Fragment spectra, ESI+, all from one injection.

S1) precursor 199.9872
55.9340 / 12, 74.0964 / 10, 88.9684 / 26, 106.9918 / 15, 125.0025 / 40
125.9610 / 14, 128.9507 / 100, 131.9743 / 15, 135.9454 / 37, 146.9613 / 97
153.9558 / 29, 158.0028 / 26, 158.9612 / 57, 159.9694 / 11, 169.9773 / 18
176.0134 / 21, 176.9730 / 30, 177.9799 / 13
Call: Probably not a sample metabolite as such: iron adduct ion, FeC5H8N2O3+. Retention 3.1 min.

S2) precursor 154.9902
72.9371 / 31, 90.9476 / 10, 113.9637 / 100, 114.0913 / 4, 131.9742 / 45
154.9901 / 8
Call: Reads as inorganic or metal-containing ion. Retention 3.2 min.

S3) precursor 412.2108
60.0810 / 5 <C3H10N+>, 86.0964 / 16 <C5H12N+>, 104.1070 / 99 <C5H14NO+>, 105.1103 / 5, 184.0733 / 100 <C5H15NO4P+>
185.0768 / 5, 229.1434 / 4 <C12H21O4+>, 394.1987 / 7 <C17H33NO7P+ (H2O lost)>, 412.2094 / 39 <C17H35NO8P+ precursor>
Call: Tentatively the lipid LPC 9:1;O (C17H34NO8P, [M+H]+). Retention 3.3 min.

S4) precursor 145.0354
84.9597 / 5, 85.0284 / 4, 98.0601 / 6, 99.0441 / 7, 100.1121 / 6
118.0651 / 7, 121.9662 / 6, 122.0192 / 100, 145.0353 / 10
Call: Small ions: 99.0441 C5H7O2+. No formula scored well. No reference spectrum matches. Retention 3.0 min.

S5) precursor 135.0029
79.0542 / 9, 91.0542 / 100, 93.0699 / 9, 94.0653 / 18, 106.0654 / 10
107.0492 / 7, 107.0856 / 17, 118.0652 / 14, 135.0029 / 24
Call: No formula scored well. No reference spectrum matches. Retention 3.0 min.

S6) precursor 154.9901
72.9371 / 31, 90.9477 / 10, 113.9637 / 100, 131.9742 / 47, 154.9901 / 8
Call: Reads as inorganic or metal-containing ion. Retention 3.1 min.

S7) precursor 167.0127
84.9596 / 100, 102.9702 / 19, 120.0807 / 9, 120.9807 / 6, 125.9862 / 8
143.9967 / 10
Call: Reads as inorganic or metal-containing ion. Retention 3.2 min.

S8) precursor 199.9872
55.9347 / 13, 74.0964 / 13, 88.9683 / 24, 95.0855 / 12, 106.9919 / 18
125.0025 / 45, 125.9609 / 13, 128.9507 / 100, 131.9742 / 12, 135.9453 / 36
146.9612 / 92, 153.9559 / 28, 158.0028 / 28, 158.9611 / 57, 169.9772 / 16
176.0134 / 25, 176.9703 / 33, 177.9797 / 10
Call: Probably not a sample metabolite as such: iron adduct ion, FeC5H8N2O3+. Retention 3.2 min.

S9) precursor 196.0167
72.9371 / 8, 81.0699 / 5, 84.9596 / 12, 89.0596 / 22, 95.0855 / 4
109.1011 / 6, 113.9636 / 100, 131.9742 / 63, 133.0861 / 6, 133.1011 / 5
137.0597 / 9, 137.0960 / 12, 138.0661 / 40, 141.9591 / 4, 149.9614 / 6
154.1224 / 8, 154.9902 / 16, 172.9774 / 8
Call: Probably not a sample metabolite as such: iron adduct ion, FeC6H10N3O+. Retention 3.2 min.

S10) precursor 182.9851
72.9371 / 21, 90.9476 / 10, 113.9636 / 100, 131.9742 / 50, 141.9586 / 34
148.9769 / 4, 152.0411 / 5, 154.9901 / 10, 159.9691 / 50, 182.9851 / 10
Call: Reads as inorganic or metal-containing ion. Retention 3.2 min.

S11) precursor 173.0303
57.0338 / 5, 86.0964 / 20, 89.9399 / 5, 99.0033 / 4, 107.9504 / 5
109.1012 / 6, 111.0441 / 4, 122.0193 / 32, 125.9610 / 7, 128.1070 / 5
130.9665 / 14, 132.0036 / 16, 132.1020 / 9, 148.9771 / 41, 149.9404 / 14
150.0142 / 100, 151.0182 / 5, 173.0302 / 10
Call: No formula scored well. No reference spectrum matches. Retention 3.0 min.

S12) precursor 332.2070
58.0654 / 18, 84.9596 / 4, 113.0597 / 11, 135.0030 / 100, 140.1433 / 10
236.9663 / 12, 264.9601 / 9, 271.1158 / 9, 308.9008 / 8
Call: Small ions: 140.1433 C9H18N+, 113.0597 C6H9O2+, 58.0654 C3H8N+. No formula scored well. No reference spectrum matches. Retention 3.0 min.

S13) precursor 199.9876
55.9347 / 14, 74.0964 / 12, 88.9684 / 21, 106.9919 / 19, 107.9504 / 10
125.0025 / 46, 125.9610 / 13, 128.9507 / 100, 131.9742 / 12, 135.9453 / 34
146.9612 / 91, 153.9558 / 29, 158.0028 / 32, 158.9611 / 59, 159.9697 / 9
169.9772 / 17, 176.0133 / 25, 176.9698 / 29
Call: Probably not a sample metabolite as such: iron adduct ion, FeC5H8N2O3+. Retention 3.3 min.

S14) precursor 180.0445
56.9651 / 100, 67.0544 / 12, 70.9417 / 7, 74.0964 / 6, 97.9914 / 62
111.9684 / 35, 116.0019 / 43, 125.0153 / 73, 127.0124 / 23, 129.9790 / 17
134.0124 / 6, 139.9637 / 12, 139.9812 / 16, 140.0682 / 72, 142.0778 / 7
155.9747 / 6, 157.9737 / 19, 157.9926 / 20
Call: No formula scored well. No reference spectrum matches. Retention 3.0 min.

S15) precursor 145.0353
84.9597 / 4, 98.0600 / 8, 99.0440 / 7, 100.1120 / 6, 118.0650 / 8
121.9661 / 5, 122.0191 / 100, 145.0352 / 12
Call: Small ions: 99.0440 C5H7O2+. No formula scored well. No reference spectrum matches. Retention 3.2 min.

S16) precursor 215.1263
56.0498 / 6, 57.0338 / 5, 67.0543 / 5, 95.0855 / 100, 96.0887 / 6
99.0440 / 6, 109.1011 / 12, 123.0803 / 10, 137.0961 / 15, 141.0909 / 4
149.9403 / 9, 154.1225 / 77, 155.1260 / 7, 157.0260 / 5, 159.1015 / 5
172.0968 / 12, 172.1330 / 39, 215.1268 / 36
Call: Small ions: 172.0968 C8H14NO3+, 159.1015 C8H15O3+, 154.1225 C9H16NO+, 137.0961 C9H13O+, 123.0803 C8H11O+, 109.1011 C8H13+, 99.0440 C5H7O2+, 95.0855 C7H11+, 67.0543 C5H7+, 56.0498 C3H6N+. No formula scored well. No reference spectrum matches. Retention 3.1 min.

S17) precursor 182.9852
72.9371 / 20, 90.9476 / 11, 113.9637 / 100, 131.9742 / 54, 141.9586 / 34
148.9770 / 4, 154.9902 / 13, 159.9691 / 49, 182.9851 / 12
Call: Reads as inorganic or metal-containing ion. Retention 3.3 min.

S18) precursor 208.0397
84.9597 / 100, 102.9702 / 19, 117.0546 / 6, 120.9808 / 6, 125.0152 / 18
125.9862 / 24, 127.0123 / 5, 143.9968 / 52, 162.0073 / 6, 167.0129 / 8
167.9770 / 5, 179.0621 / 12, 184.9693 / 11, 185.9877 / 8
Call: Probably not a sample metabolite as such: calcium adduct ion, CaC7H10N3O2+. Retention 3.0 min.

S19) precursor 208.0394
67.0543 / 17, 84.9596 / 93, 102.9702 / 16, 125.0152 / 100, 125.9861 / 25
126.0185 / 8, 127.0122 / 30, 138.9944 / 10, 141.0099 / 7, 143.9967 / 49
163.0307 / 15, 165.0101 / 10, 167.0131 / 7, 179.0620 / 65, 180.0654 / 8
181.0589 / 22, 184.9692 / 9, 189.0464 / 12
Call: Probably not a sample metabolite as such: calcium adduct ion, CaC7H10N3O2+. Retention 3.1 min.

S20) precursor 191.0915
57.0338 / 95 <C3H5O+>, 59.0494 / 4 <C3H7O+>, 75.0441 / 100 <C3H7O2+>, 87.0441 / 10 <C4H7O2+>, 116.9662 / 12
128.0192 / 4, 131.0703 / 20 <C6H11O3+ (C2H4O2 lost)>, 139.9822 / 26, 140.0300 / 6, 149.0235 / 7
149.0808 / 6 <C6H13O4+ (C2H2O lost)>, 154.9693 / 6, 166.9813 / 5, 166.9863 / 5, 167.9770 / 68
168.0246 / 12, 168.9779 / 6, 191.0908 / 7 <C8H15O5+ precursor>
Call: Likely formula C8H14O5 ([M+H]+, ion C8H15O5+). Retention 3.0 min.

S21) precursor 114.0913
67.0544 / 1 <C5H7+ (CH5NO lost)>, 68.0495 / 5 <C4H6N+ (C2H6O lost)>, 69.0336 / 11 <C4H5O+ (C2H7N lost)>, 69.0699 / 6 <C5H9+ (CH3NO lost)>, 70.0288 / 1 <C3H4NO+ (C3H8 lost)>
70.0652 / 1 <C4H8N+ (C2H4O lost)>, 72.0808 / 1 <C4H10N+ (C2H2O lost)>, 72.9371 / 6, 79.0542 / 4 <C6H7+ (H2O + NH3 lost)>, 86.0600 / 1 <C4H8NO+ (C2H4 lost)>
86.0712 / 3, 90.9477 / 3, 91.0573 / 1, 96.0442 / 1, 96.0807 / 4 <C6H10N+ (H2O lost)>
97.0648 / 2 <C6H9O+ (NH3 lost)>, 108.9584 / 1, 114.0913 / 100 <C6H12NO+ precursor>
Call: Tentatively Caprolactam, OC1=NCCCCC1 (C6H11NO, [M+H]+). Retention 3.1 min.
Possible structures (probability): Caprolactam, OC1=NCCCCC1 as [M+H]+ 66%; Aminocaproic acid, NCCCCCC(=O)O as [M+H-H2O]+ 4%; not listed 30%

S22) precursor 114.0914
67.0543 / 1 <C5H7+ (CH5NO lost)>, 68.0496 / 5 <C4H6N+ (C2H6O lost)>, 69.0336 / 11 <C4H5O+ (C2H7N lost)>, 69.0700 / 6 <C5H9+ (CH3NO lost)>, 70.0288 / 1 <C3H4NO+ (C3H8 lost)>
70.0651 / 1 <C4H8N+ (C2H4O lost)>, 72.0808 / 1 <C4H10N+ (C2H2O lost)>, 72.9371 / 7, 79.0542 / 4 <C6H7+ (H2O + NH3 lost)>, 86.0601 / 1 <C4H8NO+ (C2H4 lost)>
86.0713 / 3, 90.9477 / 4, 91.0573 / 1, 96.0443 / 1, 96.0808 / 4 <C6H10N+ (H2O lost)>
97.0648 / 2 <C6H9O+ (NH3 lost)>, 108.9582 / 1, 114.0913 / 100 <C6H12NO+ precursor>
Call: Tentatively Caprolactam, OC1=NCCCCC1 (C6H11NO, [M+H]+). Retention 3.0 min.
Possible structures (probability): Caprolactam, OC1=NCCCCC1 as [M+H]+ 66%; Aminocaproic acid, NCCCCCC(=O)O as [M+H-H2O]+ 4%; not listed 30%

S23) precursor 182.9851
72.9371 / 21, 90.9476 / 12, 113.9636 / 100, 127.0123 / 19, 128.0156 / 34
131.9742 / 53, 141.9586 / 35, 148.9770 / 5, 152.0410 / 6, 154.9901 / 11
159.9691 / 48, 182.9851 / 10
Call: Reads as inorganic or metal-containing ion. Retention 3.1 min.

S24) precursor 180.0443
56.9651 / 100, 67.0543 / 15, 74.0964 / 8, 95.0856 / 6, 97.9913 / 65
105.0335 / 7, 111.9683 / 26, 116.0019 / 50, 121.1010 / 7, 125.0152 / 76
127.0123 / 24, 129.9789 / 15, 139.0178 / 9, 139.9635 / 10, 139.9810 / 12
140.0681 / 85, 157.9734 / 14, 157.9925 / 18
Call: No formula scored well. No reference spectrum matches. Retention 3.2 min.

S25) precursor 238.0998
67.0544 / 5 <C5H7+>, 89.0597 / 3, 125.0153 / 44 <C7H6Cl+ chlorobenzyl>, 126.0187 / 3, 152.0260 / 5 <C8H7ClN+ (C5H10O lost)>
163.0308 / 8 <C10H8Cl+ (C3H9NO lost)>, 179.0621 / 38 <C11H12Cl+ (C2H5NO lost)>, 180.0652 / 5, 181.0838 / 5, 189.0465 / 5 <C12H10Cl+ (CH7NO lost)>
198.1125 / 13, 207.0386 / 6, 207.0570 / 44 <C12H12ClO+ (CH5N lost)>, 208.0603 / 6, 220.0888 / 49 <C13H15ClN+ (H2O lost)>
221.0922 / 6, 222.0319 / 5, 238.0995 / 100 <C13H17ClNO+ precursor>
Call: Likely Ketamine, CNC1(c2ccccc2Cl)CCCCC1=O (C13H16ClNO, [M+H]+). Class: Benzene and substituted derivatives. Retention 3.0 min.
Possible structures for C13H16ClNO [M+H]+ (probability): Ketamine, CNC1(c2ccccc2Cl)CCCCC1=O 81%; 1-(2-Chloro-N-methylbenzimidoyl)cyclopentanol, CN=C(c1ccccc1Cl)C1(O)CCCC1 5%; 1-(2-chlorophenyl)-2-methyliminocyclohexan-1-ol, CN=C1CCCCC1(O)c1ccccc1Cl 4%; not listed 10%

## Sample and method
Organism: Baboon
Mass spectrometer: Q Exactive
Study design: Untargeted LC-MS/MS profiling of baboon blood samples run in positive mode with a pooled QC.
Preparation in this study: Polar C18 column, positive polarity, Q Exactive Plus, data-dependent MS2.
Material: blood
Method: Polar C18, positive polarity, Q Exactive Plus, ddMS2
Study: UTEP Baboon Blood Polar-C18 Positive-Polarity QExactivePlus ddMS2
